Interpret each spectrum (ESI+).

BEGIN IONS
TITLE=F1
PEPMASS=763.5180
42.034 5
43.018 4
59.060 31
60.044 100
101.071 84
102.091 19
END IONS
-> Low-mass fragments fit 101.071 C4H9N2O+, 60.044 C2H6NO+, 59.060 C2H7N2+. No confident formula. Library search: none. It comes off at 8.8 min.

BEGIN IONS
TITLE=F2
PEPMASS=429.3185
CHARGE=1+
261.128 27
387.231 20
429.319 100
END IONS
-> Best ion formula, uncertain: C22H46NaO6+. This scan alone may not settle the call. It comes off at 9.6 min.

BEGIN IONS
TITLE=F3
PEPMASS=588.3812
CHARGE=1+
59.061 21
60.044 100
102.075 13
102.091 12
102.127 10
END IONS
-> Low-mass fragments fit 102.127 C6H16N+, 60.044 C2H6NO+, 59.061 C2H7N2+. No confident formula. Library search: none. It comes off at 8.9 min.

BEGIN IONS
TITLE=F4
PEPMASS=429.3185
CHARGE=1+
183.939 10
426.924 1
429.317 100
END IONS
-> Best ion formula, uncertain: C22H46NaO6+. This scan alone may not settle the call. It comes off at 8.9 min.

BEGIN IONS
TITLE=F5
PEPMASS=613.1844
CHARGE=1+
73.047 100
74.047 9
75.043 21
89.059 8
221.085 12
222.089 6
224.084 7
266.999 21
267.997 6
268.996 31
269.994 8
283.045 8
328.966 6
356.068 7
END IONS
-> Likely siloxane background ion. It comes off at 8.8 min.

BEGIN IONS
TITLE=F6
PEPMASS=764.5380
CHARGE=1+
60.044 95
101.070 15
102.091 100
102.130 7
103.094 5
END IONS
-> Low-mass fragments fit 101.070 C4H9N2O+, 60.044 C2H6NO+. No confident formula. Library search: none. It comes off at 8.8 min.

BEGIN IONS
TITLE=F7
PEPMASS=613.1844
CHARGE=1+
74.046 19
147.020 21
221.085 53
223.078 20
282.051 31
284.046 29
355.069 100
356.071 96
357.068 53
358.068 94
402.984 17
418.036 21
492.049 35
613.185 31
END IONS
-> Likely siloxane background ion. This scan alone may not settle the call. It comes off at 8.8 min.

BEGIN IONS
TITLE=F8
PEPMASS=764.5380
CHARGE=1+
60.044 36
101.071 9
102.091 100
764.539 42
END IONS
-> Low-mass fragments fit 101.071 C4H9N2O+, 60.044 C2H6NO+. No confident formula. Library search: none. It comes off at 8.7 min.

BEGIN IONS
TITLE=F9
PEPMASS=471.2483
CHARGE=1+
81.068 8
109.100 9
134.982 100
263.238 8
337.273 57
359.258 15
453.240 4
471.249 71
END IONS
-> [M+Na]+ of C22H41O7P; a weak lead is CCCCCC=CCC=CCCCCCCCC(=O)OCC(O)COP(=O)(O)OC or something close to it. Class: Glycerophospholipids. It comes off at 9.8 min.
Possible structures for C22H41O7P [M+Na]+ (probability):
CCCCCC=CCC=CCCCCCCCC(=O)OCC(O)COP(=O)(O)OC: 24%
CCCCCC=CCC=CCCCCCCCC(=O)OC(CO)COP(=O)(O)OC (in silico): 6%
something else: 70%
Peak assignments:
471.249: C22H41NaO7P+ precursor
453.240: C22H39NaO6P+ (loss of H2O)
337.273: C21H37O3+
263.238: C18H31O+
134.982: CH5NaO4P+
109.100: C8H13+

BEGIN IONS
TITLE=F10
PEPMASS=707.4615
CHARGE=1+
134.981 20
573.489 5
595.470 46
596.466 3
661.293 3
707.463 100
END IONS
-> C38H69NaO8P+; most likely C38H69O8P as [M+Na]+. No structure assigned. It comes off at 9.8 min.

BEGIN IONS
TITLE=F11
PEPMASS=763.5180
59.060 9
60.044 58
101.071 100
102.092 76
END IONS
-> Low-mass fragments fit 101.071 C4H9N2O+, 60.044 C2H6NO+, 59.060 C2H7N2+. No confident formula. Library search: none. It comes off at 8.8 min.

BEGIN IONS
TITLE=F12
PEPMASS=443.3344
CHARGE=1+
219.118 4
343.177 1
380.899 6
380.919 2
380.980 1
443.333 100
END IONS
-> Best ion formula, uncertain: C23H48NaO6+. This scan alone may not settle the call. It comes off at 9.2 min.

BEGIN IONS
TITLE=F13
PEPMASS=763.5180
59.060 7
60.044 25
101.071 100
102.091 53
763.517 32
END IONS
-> Low-mass fragments fit 101.071 C4H9N2O+, 60.044 C2H6NO+, 59.060 C2H7N2+. No confident formula. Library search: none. It comes off at 8.7 min.

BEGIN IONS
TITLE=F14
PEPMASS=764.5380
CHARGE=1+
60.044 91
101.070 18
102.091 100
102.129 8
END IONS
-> Low-mass fragments fit 101.070 C4H9N2O+, 60.044 C2H6NO+. No confident formula. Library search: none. It comes off at 8.8 min.

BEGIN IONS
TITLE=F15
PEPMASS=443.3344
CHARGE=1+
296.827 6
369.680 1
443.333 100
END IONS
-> Best ion formula, uncertain: C23H48NaO6+. This scan alone may not settle the call. It comes off at 9.7 min.

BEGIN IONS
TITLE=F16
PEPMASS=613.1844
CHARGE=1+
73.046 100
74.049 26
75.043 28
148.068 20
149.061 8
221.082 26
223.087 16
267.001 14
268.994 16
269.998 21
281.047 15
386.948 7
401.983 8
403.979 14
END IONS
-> Likely siloxane background ion. It comes off at 8.8 min.

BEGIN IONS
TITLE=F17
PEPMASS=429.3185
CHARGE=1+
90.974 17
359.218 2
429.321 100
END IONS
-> Best ion formula, uncertain: C22H46NaO6+. This scan alone may not settle the call. It comes off at 9.4 min.

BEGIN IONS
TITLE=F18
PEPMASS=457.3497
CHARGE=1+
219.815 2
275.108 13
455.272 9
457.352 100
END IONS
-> Best ion formula, uncertain: C24H50NaO6+. This scan alone may not settle the call. It comes off at 9.2 min.

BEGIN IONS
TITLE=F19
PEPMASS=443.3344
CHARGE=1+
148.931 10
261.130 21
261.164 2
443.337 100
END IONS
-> Best ion formula, uncertain: C23H48NaO6+. It comes off at 9.2 min.
Possible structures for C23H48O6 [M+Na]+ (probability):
2-[2-[2-[2-(2-tridecoxyethoxy)ethoxy]ethoxy]ethoxy]ethanol, CCCCCCCCCCCCCOCCOCCOCCOCCOCCO: 27%
something else: 73%
Peak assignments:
443.337: C23H48NaO6+ precursor
261.130: C10H22NaO6+

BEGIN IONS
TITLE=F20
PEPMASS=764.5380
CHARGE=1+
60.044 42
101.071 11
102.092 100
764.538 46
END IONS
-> Low-mass fragments fit 101.071 C4H9N2O+, 60.044 C2H6NO+. No confident formula. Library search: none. It comes off at 8.8 min.

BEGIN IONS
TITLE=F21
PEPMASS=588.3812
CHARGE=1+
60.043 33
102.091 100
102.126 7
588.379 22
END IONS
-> Low-mass fragments fit 60.043 C2H6NO+. Ranked ion formulas (unconfirmed): C34H55NO5P+ 0.09. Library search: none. It comes off at 8.9 min.

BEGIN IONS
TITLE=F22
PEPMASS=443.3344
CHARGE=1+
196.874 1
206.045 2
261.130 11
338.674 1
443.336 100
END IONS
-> Best ion formula, uncertain: C23H48NaO6+. It comes off at 9.3 min.
Possible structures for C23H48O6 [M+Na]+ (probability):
2-[2-[2-[2-(2-tridecoxyethoxy)ethoxy]ethoxy]ethoxy]ethanol, CCCCCCCCCCCCCOCCOCCOCCOCCOCCO: 35%
CC(C)CCCCCCCCCCOCCOCCOCCOCCOCCO: 3%
something else: 62%
Peak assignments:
443.336: C23H48NaO6+ precursor
261.130: C10H22NaO6+

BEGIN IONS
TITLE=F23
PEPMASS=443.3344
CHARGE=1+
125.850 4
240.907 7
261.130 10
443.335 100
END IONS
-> Best ion formula, uncertain: C23H48NaO6+. This scan alone may not settle the call. It comes off at 9.0 min.

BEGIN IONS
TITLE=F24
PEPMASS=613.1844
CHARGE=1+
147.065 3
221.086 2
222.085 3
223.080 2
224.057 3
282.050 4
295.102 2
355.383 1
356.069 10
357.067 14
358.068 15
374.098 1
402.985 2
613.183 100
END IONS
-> Likely siloxane background ion. This scan alone may not settle the call. It comes off at 8.8 min.

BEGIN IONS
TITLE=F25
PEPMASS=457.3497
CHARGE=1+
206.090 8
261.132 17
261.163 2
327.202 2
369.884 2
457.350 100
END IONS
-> Best ion formula, uncertain: C24H50NaO6+. It comes off at 9.1 min.
Possible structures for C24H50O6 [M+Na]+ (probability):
CCCCCCCCCCCCCCOCCOCCOCCOCCOCCO: 38%
something else: 62%
Peak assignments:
457.350: C24H50NaO6+ precursor
261.132: C10H22NaO6+

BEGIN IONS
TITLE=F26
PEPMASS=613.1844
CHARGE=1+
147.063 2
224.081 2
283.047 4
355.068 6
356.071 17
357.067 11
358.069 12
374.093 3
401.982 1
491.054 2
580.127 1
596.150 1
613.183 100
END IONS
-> Likely siloxane background ion. This scan alone may not settle the call. It comes off at 8.8 min.

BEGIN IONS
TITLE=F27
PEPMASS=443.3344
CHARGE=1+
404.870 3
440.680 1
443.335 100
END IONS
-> Best ion formula, uncertain: C23H48NaO6+. This scan alone may not settle the call. It comes off at 8.9 min.

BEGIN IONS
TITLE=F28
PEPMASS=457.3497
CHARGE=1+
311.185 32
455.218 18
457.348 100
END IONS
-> Best ion formula, uncertain: C24H50NaO6+. This scan alone may not settle the call. It comes off at 9.0 min.

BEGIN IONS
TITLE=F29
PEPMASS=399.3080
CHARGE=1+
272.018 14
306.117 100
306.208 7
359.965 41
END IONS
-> Best ion formula, uncertain: C21H44NaO5+. This scan alone may not settle the call. Some main peaks are unassigned, so the spectrum may be mixed. It comes off at 9.2 min.

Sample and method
Organism: Thapsia garganica
Preparation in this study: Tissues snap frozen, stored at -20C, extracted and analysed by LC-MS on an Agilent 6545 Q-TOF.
Study: Thapsia Chemical Defense
Repository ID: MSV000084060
